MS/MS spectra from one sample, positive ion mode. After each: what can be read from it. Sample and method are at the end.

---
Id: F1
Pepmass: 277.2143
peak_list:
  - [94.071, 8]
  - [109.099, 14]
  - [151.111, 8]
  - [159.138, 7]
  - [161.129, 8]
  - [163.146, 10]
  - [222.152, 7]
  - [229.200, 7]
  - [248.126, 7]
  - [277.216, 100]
Composition C18H29O2+; not identified further. A better scan would help confirm this. Observed at 337 s.

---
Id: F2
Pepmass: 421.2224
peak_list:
  - [99.082, 5]
  - [149.094, 6]
  - [177.110, 7, "C8H17O4+"]
  - [227.129, 5, "C12H19O4+ loss of C6H19NaO3S"]
  - [269.189, 5]
  - [283.166, 6]
  - [341.266, 100, "C18H38NaO4+ loss of SO3"]
  - [342.266, 7]
  - [343.274, 12]
  - [421.225, 17, "precursor"]
Ion C18H38NaO7S+, likely [M+Na]+ of C18H38O7S; structure open. Class: Organic sulfuric acids and derivatives. A better scan would help confirm this. Estimated probability 0.83. Observed at 354 s.
Possible structures for C18H38O7S [M+Na]+ (probability): 2-[2-(2-dodecoxyethoxy)ethoxy]ethyl hydrogen sulfate, CCCCCCCCCCCCOCCOCCOCCOS(=O)(=O)O 0.37; other 0.63

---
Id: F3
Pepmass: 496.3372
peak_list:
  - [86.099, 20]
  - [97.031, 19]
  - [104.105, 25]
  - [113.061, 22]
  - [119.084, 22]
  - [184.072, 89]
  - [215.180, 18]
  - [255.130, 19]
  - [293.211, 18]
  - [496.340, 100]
Best ion formula, uncertain: C24H51NO7P+. Observed at 354 s.

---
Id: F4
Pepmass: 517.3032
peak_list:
  - [133.082, 6]
  - [177.113, 5, "C8H17O4+"]
  - [239.147, 3]
  - [243.230, 4]
  - [283.170, 14]
  - [284.181, 4]
  - [393.322, 4]
  - [437.346, 100, "C23H49O7+ loss of SO3"]
  - [438.351, 25]
  - [439.358, 6]
Ion C23H49O10S+, likely [M+H]+ of C23H48O10S; structure open. Class: Organic sulfuric acids and derivatives. Estimated probability 0.88. Observed at 347 s.
Possible structures for C23H48O10S [M+H]+ (probability): CCCCCCCCCCCOCCOCCOCCOCCOCCOCCOS(=O)(=O)O (in silico) 0.18; other 0.82

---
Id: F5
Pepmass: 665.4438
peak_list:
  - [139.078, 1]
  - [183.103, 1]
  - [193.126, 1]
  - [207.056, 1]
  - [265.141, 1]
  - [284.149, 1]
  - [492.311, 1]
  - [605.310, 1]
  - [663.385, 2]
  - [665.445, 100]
Best ion formula, uncertain: C32H66NaO12+. Another ion of the same compound would help confirm this. Observed at 346 s.

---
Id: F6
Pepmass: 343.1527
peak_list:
  - [105.033, 15, "C7H5O+"]
  - [123.114, 1]
  - [163.075, 100, "C10H11O2+ loss of C10H12O3"]
  - [164.076, 11]
  - [173.120, 1]
  - [240.227, 3]
  - [283.234, 1]
  - [295.199, 1]
  - [341.268, 1]
Tentatively Di(propylene glycol) dibenzoate, CC(COCC(C)OC(=O)c1ccccc1)OC(=O)c1ccccc1 (C20H22O5, [M+H]+). Estimated probability 0.61. Observed at 361 s.
Possible structures for C20H22O5 [M+H]+ (probability): Di(propylene glycol) dibenzoate, CC(COCC(C)OC(=O)c1ccccc1)OC(=O)c1ccccc1 0.61; 2-(2-benzoyloxypropoxy)propyl benzoate, CC(COC(=O)c1ccccc1)OCC(C)OC(=O)c1ccccc1 0.11; 3-(3-benzoyloxypropoxy)propyl benzoate, O=C(OCCCOCCCOC(=O)c1ccccc1)c1ccccc1 0.10; 2-(1-benzoyloxypropan-2-yloxy)propyl benzoate, CC(COC(=O)c1ccccc1)OC(C)COC(=O)c1ccccc1 0.09; other 0.09

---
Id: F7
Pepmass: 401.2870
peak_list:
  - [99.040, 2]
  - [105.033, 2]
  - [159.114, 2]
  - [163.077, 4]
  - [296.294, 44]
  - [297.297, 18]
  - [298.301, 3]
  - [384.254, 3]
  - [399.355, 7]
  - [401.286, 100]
Composition C20H42NaO6+; not identified further. Another ion of the same compound would help confirm this. Observed at 357 s.

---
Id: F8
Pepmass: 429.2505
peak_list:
  - [89.058, 3]
  - [133.086, 2]
  - [177.113, 3]
  - [195.121, 16]
  - [196.125, 2]
  - [275.107, 2]
  - [349.294, 100, "C19H41O5+ loss of SO3"]
  - [350.298, 17]
  - [351.300, 3]
  - [429.247, 11, "precursor"]
Tentatively CCCCCCCCCCCOCCOCCOCCOCCOS(=O)(=O)O or a related isomer (C19H40O8S, [M+H]+). Class: Organic sulfuric acids and derivatives. Estimated probability 0.54. Observed at 340 s.
Possible structures for C19H40O8S [M+H]+ (probability): CCCCCCCCCCCOCCOCCOCCOCCOS(=O)(=O)O 0.54; other 0.46

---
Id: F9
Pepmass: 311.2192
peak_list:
  - [97.100, 6, "C7H13+"]
  - [119.087, 5, "C9H11+ loss of C9H20O4"]
  - [135.119, 6]
  - [167.105, 7]
  - [199.173, 5]
  - [229.201, 5]
  - [275.198, 11, "C18H27O2+ loss of 2 H2O"]
  - [293.210, 100, "C18H29O3+ loss of H2O"]
  - [294.213, 20]
  - [295.222, 6]
Best ion formula, uncertain: C18H31O4+. Estimated probability 0.58. Observed at 339 s.

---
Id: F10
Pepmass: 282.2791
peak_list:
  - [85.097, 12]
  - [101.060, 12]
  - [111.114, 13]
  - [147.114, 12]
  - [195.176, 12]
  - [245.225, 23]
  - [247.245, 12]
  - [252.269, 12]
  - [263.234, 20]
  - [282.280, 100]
Best ion formula, uncertain: C18H36NO+. A better scan would help confirm this. Observed at 338 s.

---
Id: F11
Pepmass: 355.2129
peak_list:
  - [85.102, 7]
  - [107.069, 100, "C4H11O3+"]
  - [108.071, 12]
  - [187.021, 15]
  - [236.292, 7]
  - [237.216, 6]
  - [245.229, 7]
  - [275.256, 8, "C16H35O3+ loss of SO3"]
  - [307.229, 7]
  - [353.227, 6]
Best ion formula, uncertain: C16H35O6S+. A better scan would help confirm this. Estimated probability 0.69. Observed at 351 s.
Possible structures for C16H34O6S [M+H]+ (probability): 2-(2-dodecoxyethoxy)ethyl hydrogen sulfate, CCCCCCCCCCCCOCCOCCOS(=O)(=O)O 0.24; dodecyl 2-(2-hydroxyethoxy)ethyl sulfate, CCCCCCCCCCCCOS(=O)(=O)OCCOCCO 0.09; other 0.67

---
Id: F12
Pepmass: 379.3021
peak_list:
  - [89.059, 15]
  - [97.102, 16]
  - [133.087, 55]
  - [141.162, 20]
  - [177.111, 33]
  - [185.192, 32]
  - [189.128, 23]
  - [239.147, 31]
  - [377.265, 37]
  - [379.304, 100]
Composition C20H43O6+; not identified further. A better scan would help confirm this. Observed at 357 s.

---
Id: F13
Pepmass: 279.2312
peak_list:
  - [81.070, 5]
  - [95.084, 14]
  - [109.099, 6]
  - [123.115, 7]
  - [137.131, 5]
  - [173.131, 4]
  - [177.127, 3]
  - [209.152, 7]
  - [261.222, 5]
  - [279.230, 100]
Composition C18H31O2+; not identified further. A better scan would help confirm this. Observed at 355 s.

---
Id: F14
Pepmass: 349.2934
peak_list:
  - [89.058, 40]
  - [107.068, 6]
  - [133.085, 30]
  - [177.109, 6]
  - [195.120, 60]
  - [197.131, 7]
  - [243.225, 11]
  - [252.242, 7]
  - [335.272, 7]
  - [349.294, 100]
Best ion formula, uncertain: C19H41O5+. A better scan would help confirm this. Observed at 340 s.

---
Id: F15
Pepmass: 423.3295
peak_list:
  - [133.085, 11, "C6H13O3+"]
  - [177.110, 8]
  - [254.140, 5]
  - [283.176, 14, "C12H27O7+ loss of C10H20"]
  - [341.266, 100, "C20H37O4+ loss of C2H10O3"]
  - [342.270, 26]
  - [343.276, 7]
  - [363.338, 6]
  - [421.225, 10]
  - [423.329, 9, "precursor"]
Ion C22H47O7+, likely [M+H]+ of C22H46O7; structure open. A better scan would help confirm this. Estimated probability 0.78. Observed at 353 s.
Possible structures for C22H46O7 [M+H]+ (probability): CCCCCCCCCCOCCOCCOCCOCCOCCOCCO 0.27; OCCCCCCCCCCCCOCCOCCOCCOCCOCCO 0.06; CCCCCC(CCCC)OCCOCCOCCOCCOCCOCCO 0.03; other 0.64

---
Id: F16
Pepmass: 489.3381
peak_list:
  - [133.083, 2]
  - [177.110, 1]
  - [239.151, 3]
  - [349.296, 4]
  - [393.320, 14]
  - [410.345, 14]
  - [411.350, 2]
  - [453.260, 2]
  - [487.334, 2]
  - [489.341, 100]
Best ion formula, uncertain: C24H50NaO8+. Another ion of the same compound would help confirm this. Observed at 342 s.

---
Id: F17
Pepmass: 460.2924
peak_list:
  - [193.125, 31, "C9H21O2S+"]
  - [195.119, 38, "C12H19S+"]
  - [215.151, 27]
  - [233.190, 30, "C16H25O+"]
  - [290.191, 29]
  - [363.309, 100, "C20H43O5+ loss of H3NO3S"]
  - [380.325, 35]
  - [381.272, 30]
  - [422.291, 26]
  - [443.312, 27]
Composition C20H46NO8S+; not identified further. Class: Organic sulfuric acids and derivatives. A better scan would help confirm this. Estimated probability 0.94. Observed at 355 s.

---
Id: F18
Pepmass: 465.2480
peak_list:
  - [100.113, 5]
  - [107.084, 5]
  - [177.115, 11]
  - [273.243, 5, "C16H33O3+ loss of C4H9NaO5S"]
  - [327.207, 10]
  - [379.180, 5]
  - [385.292, 100, "C20H42NaO5+ loss of SO3"]
  - [386.294, 22]
  - [403.209, 5, "C18H36NaO6S+ loss of C2H6O2"]
  - [463.317, 9]
Tentatively CCCCCCCCCCCCOCCOCCOCCOCCOS(=O)(=O)O or a related isomer (C20H42O8S, [M+Na]+). A better scan would help confirm this. Estimated probability 0.60. Observed at 358 s.
Possible structures for C20H42O8S [M+Na]+ (probability): CCCCCCCCCCCCOCCOCCOCCOCCOS(=O)(=O)O 0.60; other 0.40

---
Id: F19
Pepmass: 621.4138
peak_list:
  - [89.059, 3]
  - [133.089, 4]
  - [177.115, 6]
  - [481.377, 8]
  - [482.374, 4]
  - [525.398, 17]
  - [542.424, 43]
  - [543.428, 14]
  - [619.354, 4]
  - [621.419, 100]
Best ion formula, uncertain: C30H62NaO11+. Another ion of the same compound would help confirm this. Observed at 349 s.

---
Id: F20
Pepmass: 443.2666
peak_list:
  - [133.085, 8, "C6H13O3+"]
  - [159.114, 3]
  - [177.109, 4]
  - [195.121, 17]
  - [203.177, 4]
  - [205.121, 3]
  - [224.038, 3]
  - [363.309, 100, "C20H43O5+ loss of SO3"]
  - [364.313, 17]
  - [365.336, 4]
Best ion formula, uncertain: C20H43O8S+. A better scan would help confirm this. Estimated probability 0.71. Observed at 355 s.
Possible structures for C20H42O8S [M+H]+ (probability): CCCCCCCCCCCCOCCOCCOCCOCCOS(=O)(=O)O 0.24; CCCCCCCCCCOCCOCCOCCOCCCCOS(=O)(=O)O 0.04; other 0.72

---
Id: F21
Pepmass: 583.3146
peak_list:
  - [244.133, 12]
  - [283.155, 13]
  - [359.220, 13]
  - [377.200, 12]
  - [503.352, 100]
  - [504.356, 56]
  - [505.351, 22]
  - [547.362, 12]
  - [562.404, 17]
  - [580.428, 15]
Best ion formula, uncertain: C25H52NaO11S+. Another ion of the same compound would help confirm this. Observed at 350 s.

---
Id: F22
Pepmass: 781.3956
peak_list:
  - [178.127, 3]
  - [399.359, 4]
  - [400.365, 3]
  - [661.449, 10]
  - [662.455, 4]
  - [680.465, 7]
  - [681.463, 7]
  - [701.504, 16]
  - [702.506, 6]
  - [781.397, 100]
Unassigned. Observed at 351 s.

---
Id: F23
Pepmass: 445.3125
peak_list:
  - [123.045, 2, "C7H7O2+"]
  - [125.088, 2]
  - [195.118, 4]
  - [197.133, 2, "C15H17+"]
  - [349.294, 20, "C19H41O5+ loss of C3H5NaO2"]
  - [350.295, 6]
  - [351.325, 2]
  - [366.314, 3]
  - [379.148, 1]
  - [445.312, 100, "precursor"]
Ion C22H46NaO7+, likely [M+Na]+ of C22H46O7; structure open. Another ion of the same compound would help confirm this. Estimated probability 0.73. Observed at 341 s.

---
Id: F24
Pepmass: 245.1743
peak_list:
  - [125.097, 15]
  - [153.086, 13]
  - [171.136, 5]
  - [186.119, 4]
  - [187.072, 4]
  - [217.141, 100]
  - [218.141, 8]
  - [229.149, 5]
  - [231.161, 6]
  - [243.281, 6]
Composition C13H25O4+; not identified further. A better scan would help confirm this. Much of the strong signal is not assigned to this ion. Observed at 340 s.

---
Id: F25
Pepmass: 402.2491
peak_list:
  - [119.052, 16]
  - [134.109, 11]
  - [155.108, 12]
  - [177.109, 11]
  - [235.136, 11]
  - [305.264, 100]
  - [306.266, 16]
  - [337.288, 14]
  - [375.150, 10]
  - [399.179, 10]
Best ion formula, uncertain: C17H40NO7S+. A better scan would help confirm this. Observed at 337 s.

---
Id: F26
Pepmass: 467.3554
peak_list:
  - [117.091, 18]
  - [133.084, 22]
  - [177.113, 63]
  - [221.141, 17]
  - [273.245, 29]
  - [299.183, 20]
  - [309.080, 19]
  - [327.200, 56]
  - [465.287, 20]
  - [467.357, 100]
Best ion formula, uncertain: C24H51O8+. Observed at 347 s.

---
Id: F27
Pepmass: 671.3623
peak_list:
  - [157.098, 9]
  - [169.105, 8, "C10H17S+"]
  - [235.150, 8]
  - [315.188, 8]
  - [586.336, 8]
  - [591.410, 100, "C29H60NaO10+ loss of SO3"]
  - [592.412, 50]
  - [593.412, 12]
  - [600.391, 7]
  - [669.368, 8]
Best ion formula, uncertain: C29H60NaO13S+. Another ion of the same compound would help confirm this. Estimated probability 0.64. Observed at 352 s.

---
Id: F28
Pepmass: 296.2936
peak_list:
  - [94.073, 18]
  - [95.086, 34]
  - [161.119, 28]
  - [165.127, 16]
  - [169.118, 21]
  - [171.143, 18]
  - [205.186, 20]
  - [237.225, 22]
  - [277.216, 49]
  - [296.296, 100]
Best ion formula, uncertain: C19H38NO+. A better scan would help confirm this. Much of the strong signal is not assigned to this ion. Observed at 354 s.

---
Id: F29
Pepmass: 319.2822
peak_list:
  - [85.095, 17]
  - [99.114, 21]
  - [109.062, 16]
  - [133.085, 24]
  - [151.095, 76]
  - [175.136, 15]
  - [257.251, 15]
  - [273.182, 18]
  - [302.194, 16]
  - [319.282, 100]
Composition C18H39O4+; not identified further. A better scan would help confirm this. Much of the strong signal is not assigned to this ion. Observed at 353 s.

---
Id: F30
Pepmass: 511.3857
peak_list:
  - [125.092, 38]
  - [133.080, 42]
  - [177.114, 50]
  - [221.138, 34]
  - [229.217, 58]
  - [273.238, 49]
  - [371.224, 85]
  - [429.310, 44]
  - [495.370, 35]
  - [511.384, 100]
Best ion formula, uncertain: C26H55O9+. A better scan would help confirm this. Much of the strong signal is not assigned to this ion. Observed at 353 s.

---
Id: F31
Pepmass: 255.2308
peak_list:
  - [97.103, 38]
  - [115.077, 29]
  - [121.100, 29, "C9H13+ loss of C7H18O2"]
  - [135.111, 31]
  - [167.143, 32, "C11H19O+ loss of C5H12O"]
  - [185.152, 88, "C11H21O2+ loss of C5H10"]
  - [219.212, 100, "C16H27+ loss of 2 H2O"]
  - [237.221, 86, "C16H29O+ loss of H2O"]
  - [238.230, 31]
  - [255.230, 39, "precursor"]
Ion C16H31O2+, likely [M+H]+ of C16H30O2; structure open. Estimated probability 0.85. Observed at 359 s.

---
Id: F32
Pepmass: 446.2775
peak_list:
  - [125.086, 5]
  - [195.126, 4]
  - [257.188, 4]
  - [303.165, 5]
  - [305.267, 5, "C17H37O4+ loss of C2H7NO4S"]
  - [349.293, 100, "C19H41O5+ loss of H3NO3S"]
  - [350.297, 38]
  - [351.306, 5]
  - [366.316, 13]
  - [367.318, 6]
Best ion formula, uncertain: C19H44NO8S+. Another ion of the same compound would help confirm this. Estimated probability 0.88. Observed at 339 s.

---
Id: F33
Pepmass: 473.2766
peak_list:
  - [89.058, 3]
  - [113.129, 2]
  - [133.087, 12, "C6H13O3+"]
  - [177.112, 5, "C8H17O4+"]
  - [236.150, 2]
  - [239.148, 15]
  - [243.232, 5, "C15H31O2+"]
  - [393.320, 100, "C21H45O6+ loss of SO3"]
  - [394.326, 29]
  - [395.326, 6]
Ion C21H45O9S+, likely [M+H]+ of C21H44O9S; structure open. Class: Organic sulfuric acids and derivatives. Estimated probability 0.89. Observed at 344 s.
Possible structures for C21H44O9S [M+H]+ (probability): CCCCCCCCCCCOCCOCCOCCOCCOCCOS(=O)(=O)O (in silico) 0.20; other 0.80

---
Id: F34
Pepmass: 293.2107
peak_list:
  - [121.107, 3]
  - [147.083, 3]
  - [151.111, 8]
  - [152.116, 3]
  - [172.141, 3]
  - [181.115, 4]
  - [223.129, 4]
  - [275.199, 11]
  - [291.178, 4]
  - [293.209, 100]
Ion C18H29O3+, likely [M+H]+ of C18H28O3; structure open. Observed at 338 s.

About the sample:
Organism: Homo sapiens
Instrument: maXis
Preparation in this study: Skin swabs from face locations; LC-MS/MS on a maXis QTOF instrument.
Material: facial skin swab
Treatment: Colgate facial cleanser
Time: day 1, 0 hours after first use
Title: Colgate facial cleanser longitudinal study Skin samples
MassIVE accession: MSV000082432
